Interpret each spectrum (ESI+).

Spectrum(spectrum_id="F1", precursor_mz=842.7200, productMz=[825.7053,575.5238,523.4600,569.4606,577.5189,521.4586,597.4751,807.7060,603.5474,545.4667,285.2275,571.4429,573.5357,313.2766,599.5021,549.5063,543.5082,495.4194,547.4614,267.2921,233.1949,601.5325,524.0754,287.2599], int=[100,98,86,33,26,24,13,11,9,8,7,6,6,6,6,6,5,4,4,4,3,3,2,2], ion=["","C34H71O6+","","","C37H69O4+","C36H59NO+•","C38H63NO4+•","C53H93NO4+•","","","","","","","C39H67O4+","","","C34H55O2+","","","","","",""])
Interpretation: Composition C53H96NO6+; not identified further. Confidence 0.98. tR 26.6 min.

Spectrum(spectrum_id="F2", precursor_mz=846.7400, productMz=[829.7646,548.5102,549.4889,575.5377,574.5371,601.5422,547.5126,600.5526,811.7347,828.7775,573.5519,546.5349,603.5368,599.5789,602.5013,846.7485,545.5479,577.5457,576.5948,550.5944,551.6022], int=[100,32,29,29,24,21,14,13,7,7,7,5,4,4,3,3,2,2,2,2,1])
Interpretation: Composition C53H98NO6+; not identified further. The selected precursor is its M+2 isotope peak. tR 26.6 min.

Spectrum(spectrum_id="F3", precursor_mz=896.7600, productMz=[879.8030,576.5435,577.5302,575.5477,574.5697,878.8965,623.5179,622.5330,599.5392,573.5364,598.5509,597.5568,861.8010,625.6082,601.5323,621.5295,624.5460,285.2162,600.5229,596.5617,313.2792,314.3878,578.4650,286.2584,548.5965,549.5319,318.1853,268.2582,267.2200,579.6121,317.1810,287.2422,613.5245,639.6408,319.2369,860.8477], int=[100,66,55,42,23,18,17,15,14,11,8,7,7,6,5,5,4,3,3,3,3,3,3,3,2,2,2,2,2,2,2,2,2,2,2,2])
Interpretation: Best ion formula, uncertain: C57H100NO6+. The selected precursor is its M+2 isotope peak. tR 26.7 min.

Spectrum(spectrum_id="F4", precursor_mz=849.6906, charge="1+", productMz=[849.6924,569.4539,547.4714,621.4850,599.5027,595.4697,571.4706,573.4873,549.4863,570.4567,593.4539,548.4753,622.4888,567.4380,545.4550,95.0851,263.2365,600.5048,596.4724,109.1008,574.4890,572.4747,123.1166,303.2299,135.1166,121.1011,211.2051,550.4929,575.5046,597.4850,594.4571], int=[100,14,12,9,6,5,5,4,3,3,3,2,2,2,1,1,1,1,1,1,1,1,1,1,1,1,1,1,1,1,1], ion=["C53H94NaO6+ (precursor)","","C35H63O4+","C39H66NaO4+","C39H67O4+","","","C37H65O4+","C35H65O4+","","C37H62NaO4+","","","","","C7H11+","C18H31O+","","","C8H13+","","","C9H15+","C18H32NaO2+","C10H15+","C9H13+","C14H27O+","","","",""])
Interpretation: Best ion formula, uncertain: C53H94NaO6+. tR 26.7 min.

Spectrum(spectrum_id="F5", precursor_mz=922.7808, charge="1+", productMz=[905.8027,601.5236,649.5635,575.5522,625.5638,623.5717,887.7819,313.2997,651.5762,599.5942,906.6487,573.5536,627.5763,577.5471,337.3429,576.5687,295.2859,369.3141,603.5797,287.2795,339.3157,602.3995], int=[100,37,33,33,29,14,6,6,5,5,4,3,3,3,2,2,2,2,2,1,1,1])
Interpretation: Composition C59H104NO6+; not identified further. tR 27.0 min.

Spectrum(spectrum_id="F6", precursor_mz=820.7350, charge="1+", productMz=[549.5222,521.5096,547.6139,575.5613,803.7697,577.5469,603.5909,550.2231,548.4389,522.3313,523.5296], int=[100,74,48,46,23,9,9,2,2,1,1], ion=["C36H69O3+","","","","","","","","","",""])
Interpretation: Best ion formula, uncertain: C51H98NO6+. A better scan would help confirm this. Confidence 0.83. tR 27.0 min.

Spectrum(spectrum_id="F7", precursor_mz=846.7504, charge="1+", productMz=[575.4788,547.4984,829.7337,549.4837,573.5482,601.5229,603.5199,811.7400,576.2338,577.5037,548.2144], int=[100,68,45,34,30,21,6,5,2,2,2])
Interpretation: Best ion formula, uncertain: C53H100NO6+. tR 27.1 min.

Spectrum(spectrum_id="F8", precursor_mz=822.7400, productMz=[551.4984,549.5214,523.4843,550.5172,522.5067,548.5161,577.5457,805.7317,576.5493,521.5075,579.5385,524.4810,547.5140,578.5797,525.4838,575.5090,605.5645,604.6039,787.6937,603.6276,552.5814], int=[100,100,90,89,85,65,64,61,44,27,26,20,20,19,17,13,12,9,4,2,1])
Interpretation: Best ion formula, uncertain: C51H98NO6+. The selected precursor is its M+2 isotope peak. tR 27.1 min.

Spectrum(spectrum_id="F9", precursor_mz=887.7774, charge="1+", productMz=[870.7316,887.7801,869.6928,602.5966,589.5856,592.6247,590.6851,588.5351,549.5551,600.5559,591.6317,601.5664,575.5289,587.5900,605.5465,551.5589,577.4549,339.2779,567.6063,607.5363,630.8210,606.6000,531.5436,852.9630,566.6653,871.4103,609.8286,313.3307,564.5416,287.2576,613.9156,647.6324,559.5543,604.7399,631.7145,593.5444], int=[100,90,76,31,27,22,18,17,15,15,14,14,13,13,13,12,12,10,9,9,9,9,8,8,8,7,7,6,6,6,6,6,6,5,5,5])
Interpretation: Best ion formula, uncertain: C55H103N2O6+. This ion alone may not settle the call. tR 27.1 min.

Spectrum(spectrum_id="F10", precursor_mz=601.5165, charge="1+", productMz=[601.5172,95.0851,109.1008,121.1009,135.1166,123.1166,263.2366,149.1322,97.1007,265.2523,93.0694,107.0852,137.1322,163.1479,133.1009,161.1322,247.2417,147.1165,245.2258,111.1165,151.1478,175.1478,545.4922,119.0853,91.0537,153.1271,177.1633,105.0696,165.1636,111.0801,527.4808,264.2402,139.1117,97.0645,125.0958,189.1637], int=[100,51,37,27,26,20,18,15,15,14,13,13,11,9,9,8,7,7,7,7,7,7,6,6,4,4,4,4,4,3,3,3,3,3,3,2], ion=["C39H69O4+ (precursor)","C7H11+","C8H13+","C9H13+","C10H15+","C9H15+","C18H31O+","C11H17+","C7H13+","C18H33O+","C7H9+","C8H11+","C10H17+","C12H19+","C10H13+","C12H17+","C18H31+","C11H15+","C18H29+","C8H15+","C11H19+","C13H19+","C36H65O3+ loss of C3H4O","C9H11+","C7H7+","C10H17O+","C13H21+","C8H9+","C12H21+","C7H11O+","C36H63O2+ loss of C3H6O2","","C9H15O+","C6H9O+","C8H13O+","C14H21+"])
Interpretation: Best ion formula, uncertain: C39H69O4+. Confidence 0.85. tR 27.2 min.

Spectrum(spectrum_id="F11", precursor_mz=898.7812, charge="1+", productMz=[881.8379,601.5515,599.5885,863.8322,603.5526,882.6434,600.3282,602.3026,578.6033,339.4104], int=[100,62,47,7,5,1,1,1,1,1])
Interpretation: Best ion formula, uncertain: C57H104NO6+. A better scan would help confirm this. tR 27.2 min.

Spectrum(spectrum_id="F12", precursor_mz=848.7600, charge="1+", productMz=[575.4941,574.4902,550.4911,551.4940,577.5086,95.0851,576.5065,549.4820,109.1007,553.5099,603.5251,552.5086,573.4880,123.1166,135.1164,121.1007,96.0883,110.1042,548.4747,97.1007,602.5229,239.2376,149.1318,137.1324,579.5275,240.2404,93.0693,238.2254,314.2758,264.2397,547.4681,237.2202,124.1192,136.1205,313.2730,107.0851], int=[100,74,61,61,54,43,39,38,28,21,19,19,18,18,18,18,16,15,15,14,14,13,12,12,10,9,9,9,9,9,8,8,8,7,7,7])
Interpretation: Composition C53H100NO6+; not identified further. The selected precursor is its M+2 isotope peak. tR 27.3 min.

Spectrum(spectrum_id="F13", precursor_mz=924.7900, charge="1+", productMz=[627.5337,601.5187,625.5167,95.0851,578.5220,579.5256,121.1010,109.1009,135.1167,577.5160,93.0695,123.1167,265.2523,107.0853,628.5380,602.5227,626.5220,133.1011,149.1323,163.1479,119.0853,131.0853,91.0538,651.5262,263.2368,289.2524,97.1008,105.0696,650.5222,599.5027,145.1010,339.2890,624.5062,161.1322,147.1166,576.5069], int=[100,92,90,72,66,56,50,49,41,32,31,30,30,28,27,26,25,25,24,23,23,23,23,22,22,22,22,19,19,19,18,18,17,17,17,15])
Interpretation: Best ion formula, uncertain: C59H104NO6+. tR 27.3 min.

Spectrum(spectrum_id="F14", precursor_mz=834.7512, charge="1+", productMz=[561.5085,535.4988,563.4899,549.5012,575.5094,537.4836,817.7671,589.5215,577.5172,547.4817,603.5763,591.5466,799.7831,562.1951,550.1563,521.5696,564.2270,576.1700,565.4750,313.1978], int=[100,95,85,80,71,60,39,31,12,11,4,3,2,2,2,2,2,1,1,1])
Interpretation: Composition C52H100NO6+; not identified further. tR 27.3 min.

Spectrum(spectrum_id="F15", precursor_mz=860.7665, charge="1+", productMz=[563.5253,843.7975,587.5766,601.5665,575.5606,561.5889,589.5659,825.8026,573.5976,577.5696,603.5727,602.2545,263.2778,564.2462,591.5433,588.2660,576.3131,565.5389,313.3828,549.5708], int=[100,78,75,62,60,58,20,11,10,6,2,2,2,2,1,1,1,1,1,1], ion=["","","C40H75O2+","","","","","","C40H77O+","","","","","","","","","","",""])
Interpretation: Best ion formula, uncertain: C54H102NO6+. Confidence 0.77. tR 27.4 min.

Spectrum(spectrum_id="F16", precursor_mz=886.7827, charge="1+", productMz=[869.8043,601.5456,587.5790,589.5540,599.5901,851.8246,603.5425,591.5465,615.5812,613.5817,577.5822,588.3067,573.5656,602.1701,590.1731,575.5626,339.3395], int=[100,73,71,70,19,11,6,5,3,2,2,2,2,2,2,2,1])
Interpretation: Best ion formula, uncertain: C56H104NO6+. A better scan would help confirm this. tR 27.4 min.

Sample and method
Organism: Homo sapiens
MS platform: LTQ Velos ETD
Study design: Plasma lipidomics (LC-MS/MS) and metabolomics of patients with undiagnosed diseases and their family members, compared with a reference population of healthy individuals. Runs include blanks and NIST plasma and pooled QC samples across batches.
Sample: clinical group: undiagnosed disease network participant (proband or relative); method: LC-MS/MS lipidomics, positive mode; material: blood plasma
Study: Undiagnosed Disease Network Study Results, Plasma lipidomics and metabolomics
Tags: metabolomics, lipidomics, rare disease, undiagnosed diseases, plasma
